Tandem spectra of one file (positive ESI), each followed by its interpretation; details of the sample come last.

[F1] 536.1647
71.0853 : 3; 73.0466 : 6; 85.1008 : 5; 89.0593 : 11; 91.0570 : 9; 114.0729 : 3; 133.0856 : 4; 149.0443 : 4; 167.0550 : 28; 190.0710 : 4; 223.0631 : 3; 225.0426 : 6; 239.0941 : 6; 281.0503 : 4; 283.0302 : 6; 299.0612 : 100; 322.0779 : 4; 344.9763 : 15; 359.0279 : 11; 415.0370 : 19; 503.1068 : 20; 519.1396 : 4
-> Reads as siloxane background ion. Retention time: 1.6 min. Energy setting: 35.

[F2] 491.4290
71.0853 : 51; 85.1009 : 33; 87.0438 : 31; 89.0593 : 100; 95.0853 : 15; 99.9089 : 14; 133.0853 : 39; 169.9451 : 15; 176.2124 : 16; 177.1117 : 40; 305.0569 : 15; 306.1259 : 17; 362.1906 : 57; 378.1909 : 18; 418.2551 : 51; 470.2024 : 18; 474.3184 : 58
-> [M+H]+ of C28H58O6; a weak lead is 2-[2-[2-[2-(2-octadecoxyethoxy)ethoxy]ethoxy]ethoxy]ethanol, CCCCCCCCCCCCCCCCCCOCCOCCOCCOCCOCCO or something close to it. The spectrum may be mixed. Retention time: 1.7 min. Energy setting: 35.
Possible structures for C28H58O6 [M+H]+ (probability): 0.63 2-[2-[2-[2-(2-octadecoxyethoxy)ethoxy]ethoxy]ethoxy]ethanol, CCCCCCCCCCCCCCCCCCOCCOCCOCCOCCOCCO | 0.37 none of these
Peak assignments: 95.0853 C7H11+ | 87.0438 C4H7O2+ | 85.1009 C6H13+ | 71.0853 C5H11+

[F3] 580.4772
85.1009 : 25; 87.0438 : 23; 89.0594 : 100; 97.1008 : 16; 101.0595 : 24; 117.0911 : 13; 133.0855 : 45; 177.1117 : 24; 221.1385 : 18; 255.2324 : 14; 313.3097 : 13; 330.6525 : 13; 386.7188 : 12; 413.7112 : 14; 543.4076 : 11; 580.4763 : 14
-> Tentative composition C31H66NO8+. The spectrum may be mixed. Retention time: 1.6 min. Energy setting: 35.
Possible structures for C31H62O8 [M+NH4]+ (probability): 0.08 CCCCCCCCCCCCCCCCOCCOCCOCCOCCOCCOCCOCC1CO1 (in silico) | 0.07 CCCCCCCCCCCCCCCCOCCOCCOCC1COCCOCCOCCOCCO1 (in silico) | 0.85 none of these
Peak assignments: 580.4763 C31H66NO8+ precursor | 313.3097 C20H41O2+ | 255.2324 C16H31O2+ | 117.0911 C6H13O2+ | 101.0595 C5H9O2+ | 97.1008 C7H13+ | 87.0438 C4H7O2+ | 85.1009 C6H13+

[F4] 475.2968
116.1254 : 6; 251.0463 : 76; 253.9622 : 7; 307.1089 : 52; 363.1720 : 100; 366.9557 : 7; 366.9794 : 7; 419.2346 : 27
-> [M+H]+ of C28H43O4P; best candidate, uncertain: bis(2,4-ditert-butylphenyl) hydrogen phosphate, CC(C)(C)c1ccc(OP(=O)(O)Oc2ccc(C(C)(C)C)cc2C(C)(C)C)c(C(C)(C)C)c1. Class: Organic phosphoric acids and derivatives. Retention time: 1.6 min. Energy setting: 35.
Possible structures for C28H43O4P [M+H]+ (probability): 0.59 bis(2,4-ditert-butylphenyl) hydrogen phosphate, CC(C)(C)c1ccc(OP(=O)(O)Oc2ccc(C(C)(C)C)cc2C(C)(C)C)c(C(C)(C)C)c1 | 0.41 none of these
Peak assignments: 419.2346 C24H36O4P+ loss of C4H8 | 363.1720 C20H28O4P+ | 307.1089 C16H20O4P+

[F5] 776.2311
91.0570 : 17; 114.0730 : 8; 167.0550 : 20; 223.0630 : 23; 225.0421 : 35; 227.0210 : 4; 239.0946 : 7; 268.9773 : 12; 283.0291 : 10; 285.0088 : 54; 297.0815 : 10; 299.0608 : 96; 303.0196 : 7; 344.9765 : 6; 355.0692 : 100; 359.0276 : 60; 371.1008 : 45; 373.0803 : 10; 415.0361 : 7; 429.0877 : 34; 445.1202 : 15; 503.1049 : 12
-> Reads as siloxane background ion. Retention time: 1.6 min. Energy setting: 35.

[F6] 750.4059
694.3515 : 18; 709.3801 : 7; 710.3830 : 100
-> Candidate ion formulas, none certain: C39H60NO13+, score 0.13. Retention time: 1.6 min. Energy setting: 35.

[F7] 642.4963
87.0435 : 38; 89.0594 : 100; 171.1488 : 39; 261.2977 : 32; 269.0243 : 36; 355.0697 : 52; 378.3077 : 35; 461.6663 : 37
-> Tentative composition C36H68NO8+. A better scan would help confirm this. Retention time: 1.6 min. Energy setting: 35.

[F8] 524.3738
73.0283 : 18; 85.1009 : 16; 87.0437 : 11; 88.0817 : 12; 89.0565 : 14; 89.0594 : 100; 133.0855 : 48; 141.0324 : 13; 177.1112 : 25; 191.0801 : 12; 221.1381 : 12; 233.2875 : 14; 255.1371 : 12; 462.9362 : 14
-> Unassigned. The spectrum may be mixed. Retention time: 1.6 min. Energy setting: 35.

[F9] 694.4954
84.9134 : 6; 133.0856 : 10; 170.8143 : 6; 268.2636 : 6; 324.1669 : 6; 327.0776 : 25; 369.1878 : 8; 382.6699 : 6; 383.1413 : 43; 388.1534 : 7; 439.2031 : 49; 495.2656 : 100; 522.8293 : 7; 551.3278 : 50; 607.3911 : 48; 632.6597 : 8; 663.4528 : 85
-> Precursor loses CH5N to 663.4528. Candidate ion formulas, none certain: C36H73NO9P+, score 0.12. Retention time: 1.6 min. Energy setting: 35.

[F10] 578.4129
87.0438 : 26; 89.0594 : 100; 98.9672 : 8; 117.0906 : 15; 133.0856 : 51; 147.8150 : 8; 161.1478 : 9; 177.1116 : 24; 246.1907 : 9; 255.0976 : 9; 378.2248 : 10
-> Unknown. The spectrum may be mixed. Retention time: 1.6 min. Energy setting: 35.

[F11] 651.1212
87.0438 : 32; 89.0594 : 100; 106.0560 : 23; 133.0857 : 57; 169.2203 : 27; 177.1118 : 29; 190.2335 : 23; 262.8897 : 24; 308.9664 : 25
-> Not annotated. The spectrum may be mixed. Retention time: 1.6 min. Energy setting: 35.

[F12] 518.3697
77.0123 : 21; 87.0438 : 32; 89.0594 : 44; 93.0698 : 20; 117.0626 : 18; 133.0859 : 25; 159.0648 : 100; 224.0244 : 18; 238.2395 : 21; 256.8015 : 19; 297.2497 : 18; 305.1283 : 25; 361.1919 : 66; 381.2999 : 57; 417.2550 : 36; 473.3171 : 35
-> [M+NH4]+ of C27H48O8; a weak lead is 2,3-diacetyloxypropyl 12-acetyloxyoctadecanoate, CCCCCCC(CCCCCCCCCCC(=O)OCC(COC(C)=O)OC(C)=O)OC(C)=O or something close to it. A better scan would help confirm this. Retention time: 1.7 min. Energy setting: 35.
Possible structures for C27H48O8 [M+NH4]+ (probability): 0.21 2,3-diacetyloxypropyl 12-acetyloxyoctadecanoate, CCCCCCC(CCCCCCCCCCC(=O)OCC(COC(C)=O)OC(C)=O)OC(C)=O | 0.07 2,3-diacetyloxypropyl 9-acetyloxyoctadecanoate, CCCCCCCCCC(CCCCCCCC(=O)OCC(COC(C)=O)OC(C)=O)OC(C)=O | 0.07 2,3-diacetyloxypropyl 10-acetyloxyoctadecanoate, CCCCCCCCC(CCCCCCCCC(=O)OCC(COC(C)=O)OC(C)=O)OC(C)=O | 0.06 1,3-diacetyloxypropan-2-yl 10-acetyloxyoctadecanoate, CCCCCCCCC(CCCCCCCCC(=O)OC(COC(C)=O)COC(C)=O)OC(C)=O | 0.05 1,3-diacetyloxypropan-2-yl 9-acetyloxyoctadecanoate, CCCCCCCCCC(CCCCCCCC(=O)OC(COC(C)=O)COC(C)=O)OC(C)=O | 0.54 none of these
Peak assignments: 381.2999 C23H41O4+ | 159.0648 C7H11O4+ | 93.0698 C7H9+ | 87.0438 C4H7O2+

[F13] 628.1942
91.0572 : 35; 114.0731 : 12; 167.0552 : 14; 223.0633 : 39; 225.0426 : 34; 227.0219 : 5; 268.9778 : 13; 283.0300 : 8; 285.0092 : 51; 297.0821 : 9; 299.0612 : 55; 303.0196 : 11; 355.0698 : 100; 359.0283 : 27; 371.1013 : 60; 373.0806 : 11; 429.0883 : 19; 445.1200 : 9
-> Reads as siloxane background ion. Retention time: 1.6 min. Energy setting: 35.

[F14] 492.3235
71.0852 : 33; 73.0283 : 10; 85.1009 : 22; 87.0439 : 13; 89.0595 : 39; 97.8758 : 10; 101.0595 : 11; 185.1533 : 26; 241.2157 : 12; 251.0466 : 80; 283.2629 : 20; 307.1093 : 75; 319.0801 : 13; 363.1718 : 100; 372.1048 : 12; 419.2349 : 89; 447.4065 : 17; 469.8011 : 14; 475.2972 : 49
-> [M+NH4]+ of C28H43O4P; best candidate, uncertain: bis(2,4-ditert-butylphenyl) hydrogen phosphate, CC(C)(C)c1ccc(OP(=O)(O)Oc2ccc(C(C)(C)C)cc2C(C)(C)C)c(C(C)(C)C)c1. Class: Organic phosphoric acids and derivatives. Retention time: 1.7 min. Energy setting: 35.
Possible structures for C28H43O4P [M+NH4]+ (probability): 0.68 bis(2,4-ditert-butylphenyl) hydrogen phosphate, CC(C)(C)c1ccc(OP(=O)(O)Oc2ccc(C(C)(C)C)cc2C(C)(C)C)c(C(C)(C)C)c1 | 0.32 none of these
Peak assignments: 475.2972 C28H44O4P+ loss of NH3 | 419.2349 C24H36O4P+ loss of C4H11N | 363.1718 C20H28O4P+ | 307.1093 C16H20O4P+ | 85.1009 C6H13+ | 71.0852 C5H11+

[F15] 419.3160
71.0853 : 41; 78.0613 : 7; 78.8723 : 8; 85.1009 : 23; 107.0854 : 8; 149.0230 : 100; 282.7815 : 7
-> C26H43O4+; most likely C26H42O4 as [M+H]+. No structure assigned. Class: Benzene and substituted derivatives. Retention time: 1.6 min. Energy setting: 35.
Possible structures for C26H42O4 [M+H]+ (probability): 0.30 Diisononyl phthalate, CC(C)CCCCCCOC(=O)c1ccccc1C(=O)OCCCCCCC(C)C | 0.05 Bis(3,5,5-trimethylhexyl) phthalate, CC(CCOC(=O)c1ccccc1C(=O)OCCC(C)CC(C)(C)C)CC(C)(C)C | 0.03 bis(2,4-dimethylheptyl) benzene-1,2-dicarboxylate, CCCC(C)CC(C)COC(=O)c1ccccc1C(=O)OCC(C)CC(C)CCC | 0.62 none of these
Peak assignments: 149.0230 C8H5O3+ | 107.0854 C8H11+ | 85.1009 C6H13+ | 71.0853 C5H11+

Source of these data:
Acquired on: Obitrap ID-X Tribrid
This injection: run type: blank; method: HILIC, positive ESI, metabolomics
Data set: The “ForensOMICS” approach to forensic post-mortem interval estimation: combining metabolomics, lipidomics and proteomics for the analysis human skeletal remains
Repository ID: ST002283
